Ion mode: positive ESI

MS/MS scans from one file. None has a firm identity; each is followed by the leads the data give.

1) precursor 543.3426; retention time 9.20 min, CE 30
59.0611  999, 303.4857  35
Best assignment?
The ion is C31H47N2O6+. This ion alone may not settle the call.
Peaks:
59.0611 C2H7N2+

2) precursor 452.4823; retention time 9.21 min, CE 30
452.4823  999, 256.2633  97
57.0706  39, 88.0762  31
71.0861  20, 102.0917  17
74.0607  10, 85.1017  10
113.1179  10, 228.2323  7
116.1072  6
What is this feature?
Ion C30H62NO+, likely [M+H]+ of C30H61NO; structure open. Class: Fatty Acyls.
Peaks:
57.0706 C4H9+
71.0861 C5H11+
74.0607 C3H8NO+
85.1017 C6H13+
88.0762 C4H10NO+
102.0917 C5H12NO+
116.1072 C6H14NO+
228.2323 C14H30NO+
452.4823 C30H62NO+ precursor
Possible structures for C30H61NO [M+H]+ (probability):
0.49 N-tetradecylhexadecanamide, CCCCCCCCCCCCCCCC(=O)NCCCCCCCCCCCCCC
0.14 N-dodecyloctadecanamide, CCCCCCCCCCCCCCCCCC(=O)NCCCCCCCCCCCC
0.05 N-hexadecyltetradecanamide, CCCCCCCCCCCCCCCCNC(=O)CCCCCCCCCCCCC
0.32 something else

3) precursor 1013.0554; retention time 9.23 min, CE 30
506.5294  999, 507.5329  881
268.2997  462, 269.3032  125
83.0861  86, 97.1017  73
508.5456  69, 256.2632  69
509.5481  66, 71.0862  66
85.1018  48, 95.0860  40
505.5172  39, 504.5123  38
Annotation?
The ion is C68H135N2O2+. The selected precursor is its M+1 isotope peak.
